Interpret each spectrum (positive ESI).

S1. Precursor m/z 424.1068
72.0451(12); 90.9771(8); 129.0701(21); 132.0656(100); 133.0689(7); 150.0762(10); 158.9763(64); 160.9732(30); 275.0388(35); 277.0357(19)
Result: Small ions: 150.0762 C5H12NO4+, 132.0656 C5H10NO3+, 129.0701 C10H9+. Eluted at 3.8 min.

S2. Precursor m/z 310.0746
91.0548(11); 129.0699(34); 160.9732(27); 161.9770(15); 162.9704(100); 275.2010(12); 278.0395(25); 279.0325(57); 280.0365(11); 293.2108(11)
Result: Losses from the precursor: CH5N to 279.0325. Small ions: 129.0699 C10H9+, 91.0548 C7H7+. Eluted at 3.9 min.

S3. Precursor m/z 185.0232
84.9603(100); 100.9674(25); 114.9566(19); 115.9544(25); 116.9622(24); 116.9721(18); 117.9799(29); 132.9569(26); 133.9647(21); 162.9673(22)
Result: Likely inorganic or metal-containing ion. Eluted at 0.2 min.

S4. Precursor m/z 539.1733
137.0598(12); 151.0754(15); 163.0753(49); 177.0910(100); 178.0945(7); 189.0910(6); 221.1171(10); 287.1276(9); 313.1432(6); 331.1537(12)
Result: Likely formula C23H32O13 ([M+Na]+, ion C23H32NaO13+). This ion alone may not settle the call. Eluted at 3.0 min.
Assigned peaks: 137.0598 = C8H9O2+; 151.0754 = C9H11O2+; 163.0753 = C10H11O2+; 177.0910 = C11H13O2+; 189.0910 = C12H13O2+; 221.1171 = C13H17O3+; 287.1276 = C17H19O4+; 313.1432 = C19H21O4+; 331.1537 = C19H23O5+

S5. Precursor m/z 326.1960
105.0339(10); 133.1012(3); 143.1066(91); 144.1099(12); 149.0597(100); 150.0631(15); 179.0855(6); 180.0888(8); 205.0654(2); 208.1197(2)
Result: [M+NH4]+ of C17H24O5; best candidate, uncertain: 2-(2-hexanoyloxyethoxy)ethyl benzoate, CCCCCC(=O)OCCOCCOC(=O)c1ccccc1. Class: Benzene and substituted derivatives. Eluted at 5.4 min.
Ranked candidates for C17H24O5 [M+NH4]+: 0.67 2-(2-hexanoyloxyethoxy)ethyl benzoate, CCCCCC(=O)OCCOCCOC(=O)c1ccccc1; 0.03 2-[2-(2,2-dimethylbutanoyloxy)ethoxy]ethyl benzoate, CCC(C)(C)C(=O)OCCOCCOC(=O)c1ccccc1; 0.30 none of these
Assigned peaks: 105.0339 = C7H5O+; 143.1066 = C8H15O2+ loss of C9H13NO3; 149.0597 = C9H9O2+ loss of C8H19NO3; 179.0855 = C14H11+ loss of C3H17NO5

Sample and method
Organism or sample type: Homo sapiens
Acquired on: Q Exactive
Study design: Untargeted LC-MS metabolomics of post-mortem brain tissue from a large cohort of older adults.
Run details: material: brain tissue
Dataset: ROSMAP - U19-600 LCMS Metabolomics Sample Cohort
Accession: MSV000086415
